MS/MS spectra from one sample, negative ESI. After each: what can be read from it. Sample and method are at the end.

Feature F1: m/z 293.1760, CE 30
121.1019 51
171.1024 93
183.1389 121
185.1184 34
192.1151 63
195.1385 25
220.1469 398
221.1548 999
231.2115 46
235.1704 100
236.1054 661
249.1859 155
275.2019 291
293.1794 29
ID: Formula candidates: C17H25O4- (81% of fragment height). If C17H25O4-: assigned ions: 249.1859 C16H25O2-, 235.1704 C15H23O2-, 221.1548 C14H21O2-, 183.1389 C11H19O2-, 171.1024 C9H15O3-, 121.1019 C9H13-. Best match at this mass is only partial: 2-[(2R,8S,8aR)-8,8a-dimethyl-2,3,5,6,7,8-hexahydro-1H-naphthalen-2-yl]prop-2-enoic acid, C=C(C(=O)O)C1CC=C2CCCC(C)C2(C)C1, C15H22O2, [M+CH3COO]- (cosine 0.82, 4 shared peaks). The spectrum may be mixed. Elutes at 1.6 min.

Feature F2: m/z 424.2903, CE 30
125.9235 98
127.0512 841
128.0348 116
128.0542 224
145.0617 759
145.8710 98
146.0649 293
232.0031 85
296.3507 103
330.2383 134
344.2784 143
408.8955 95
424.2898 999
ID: Ion C23H39N2O5-, likely [M-H]- of C23H40N2O5; structure open. Likely class: Carboxylic acids and derivatives. What was isolated is the M+1 isotope of that ion. Elutes at 1.6 min.

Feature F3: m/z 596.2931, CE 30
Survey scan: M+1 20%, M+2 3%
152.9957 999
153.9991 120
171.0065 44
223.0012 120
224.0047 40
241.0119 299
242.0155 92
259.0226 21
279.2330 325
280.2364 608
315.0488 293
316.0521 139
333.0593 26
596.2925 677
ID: The ion is C27H48O12P-. Likely class: Glycerophospholipids. What was isolated is the M+1 isotope of that ion. Elutes at 1.6 min.

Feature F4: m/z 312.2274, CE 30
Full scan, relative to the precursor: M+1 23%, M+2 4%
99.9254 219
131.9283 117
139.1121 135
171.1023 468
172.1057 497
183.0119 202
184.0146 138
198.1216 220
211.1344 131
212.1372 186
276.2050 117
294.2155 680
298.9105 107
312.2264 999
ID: The ion is C18H31O4-. What was isolated is the M+1 isotope of that ion. Elutes at 1.5 min.

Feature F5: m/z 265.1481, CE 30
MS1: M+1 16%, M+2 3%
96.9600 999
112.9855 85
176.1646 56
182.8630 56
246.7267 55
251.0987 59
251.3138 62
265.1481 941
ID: [M-H]- of C12H26O4S; a weak lead is Dodecyl sulfate, CCCCCCCCCCCCOS(=O)(=O)O or something close to it. Likely class: Organic sulfuric acids and derivatives. Elutes at 1.5 min.
Structure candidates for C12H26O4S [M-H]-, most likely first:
- Dodecyl sulfate, CCCCCCCCCCCCOS(=O)(=O)O 0.52
- dodecan-5-yl hydrogen sulfate, CCCCCCCC(CCCC)OS(=O)(=O)O 0.03
- dodecan-4-yl hydrogen sulfate, CCCCCCCCC(CCC)OS(=O)(=O)O 0.03
- other 0.42
Peak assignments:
- 265.1481 = C12H25O4S- (precursor)
- 96.9600 = HO4S-

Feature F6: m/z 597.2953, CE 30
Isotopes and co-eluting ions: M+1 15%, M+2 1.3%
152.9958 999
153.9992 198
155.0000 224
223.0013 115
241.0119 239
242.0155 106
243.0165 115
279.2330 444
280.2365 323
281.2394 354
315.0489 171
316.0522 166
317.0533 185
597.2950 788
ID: Likely the lipid LPI 18:2 (C27H49O12P, [M-H]-). What was isolated is the M+2 isotope of that ion. Elutes at 1.6 min.

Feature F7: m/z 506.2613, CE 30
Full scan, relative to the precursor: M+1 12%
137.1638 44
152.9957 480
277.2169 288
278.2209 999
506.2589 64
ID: The ion is C24H42O9P-. What was isolated is the M+1 isotope of that ion. Elutes at 1.6 min.

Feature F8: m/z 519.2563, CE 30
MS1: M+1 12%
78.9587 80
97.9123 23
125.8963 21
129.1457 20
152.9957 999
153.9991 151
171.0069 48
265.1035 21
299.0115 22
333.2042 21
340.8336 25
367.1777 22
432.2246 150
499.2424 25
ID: Likely the lipid LPS 18:3 (C24H42NO9P, [M-H]-). What was isolated is the M+1 isotope of that ion. Elutes at 1.6 min.

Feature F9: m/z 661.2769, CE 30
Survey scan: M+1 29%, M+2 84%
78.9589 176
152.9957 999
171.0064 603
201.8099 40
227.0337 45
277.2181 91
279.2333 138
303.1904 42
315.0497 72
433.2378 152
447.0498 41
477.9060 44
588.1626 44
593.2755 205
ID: Formula candidates: C34H46O11P- (88% of fragment height). Elutes at 1.5 min.

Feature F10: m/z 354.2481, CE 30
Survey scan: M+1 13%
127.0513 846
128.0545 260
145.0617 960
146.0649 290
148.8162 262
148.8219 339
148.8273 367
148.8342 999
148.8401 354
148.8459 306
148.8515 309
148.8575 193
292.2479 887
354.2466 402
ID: The ion is C19H33N2O4-. What was isolated is the M+1 isotope of that ion. Elutes at 1.5 min.

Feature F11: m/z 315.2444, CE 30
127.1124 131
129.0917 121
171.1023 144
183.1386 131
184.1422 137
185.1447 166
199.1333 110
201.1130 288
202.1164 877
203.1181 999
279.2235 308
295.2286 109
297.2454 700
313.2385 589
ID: Neutral losses: 2 H2O to 279.2235. The spectrum may be mixed. Elutes at 1.5 min.

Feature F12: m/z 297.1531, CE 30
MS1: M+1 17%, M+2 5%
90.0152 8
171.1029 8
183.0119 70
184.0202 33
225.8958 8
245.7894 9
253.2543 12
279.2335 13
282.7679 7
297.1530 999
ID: Best ion formula, uncertain: C16H25O3S-. Elutes at 1.6 min.
Structure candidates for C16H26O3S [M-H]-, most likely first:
- 4-decylbenzenesulfonic acid, CCCCCCCCCCc1ccc(S(=O)(=O)O)cc1 0.14
- 4-decan-3-ylbenzenesulfonic acid, CCCCCCCC(CC)c1ccc(S(=O)(=O)O)cc1 0.05
- 4-decan-2-ylbenzenesulfonic acid, CCCCCCCCC(C)c1ccc(S(=O)(=O)O)cc1 0.04
- other 0.77
Peak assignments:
- 297.1530 = C16H25O3S- (precursor)
- 184.0202 = C8H8O3S-•
- 183.0119 = C8H7O3S-
- 171.1029 = C9H15O3-

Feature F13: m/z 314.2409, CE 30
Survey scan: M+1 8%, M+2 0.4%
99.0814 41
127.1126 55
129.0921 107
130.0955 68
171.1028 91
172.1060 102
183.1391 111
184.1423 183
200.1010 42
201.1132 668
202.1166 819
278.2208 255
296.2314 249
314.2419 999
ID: Best ion formula, uncertain: C18H33O4-. What was isolated is the M+1 isotope of that ion. Elutes at 1.5 min.

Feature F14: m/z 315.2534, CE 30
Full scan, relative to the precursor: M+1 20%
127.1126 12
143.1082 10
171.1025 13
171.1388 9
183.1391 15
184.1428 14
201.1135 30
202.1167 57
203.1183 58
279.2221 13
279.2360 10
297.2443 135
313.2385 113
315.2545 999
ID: The ion is C18H35O4-. A better scan would help confirm this. Elutes at 1.6 min.

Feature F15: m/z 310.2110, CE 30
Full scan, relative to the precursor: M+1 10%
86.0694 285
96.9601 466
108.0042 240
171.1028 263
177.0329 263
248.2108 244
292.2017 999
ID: The ion is C18H29O4-. What was isolated is the M+1 isotope of that ion. Elutes at 1.5 min.

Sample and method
Species: Helicoverpa armigera
MS platform: Thermo Fusion Tribrid Orbitrap
Method: negative mode
Material: whole larvae
Medium: artificial diet
Treatment: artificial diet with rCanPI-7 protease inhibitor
Time: late response (48 h)
Sample: sample source: Late
Dataset: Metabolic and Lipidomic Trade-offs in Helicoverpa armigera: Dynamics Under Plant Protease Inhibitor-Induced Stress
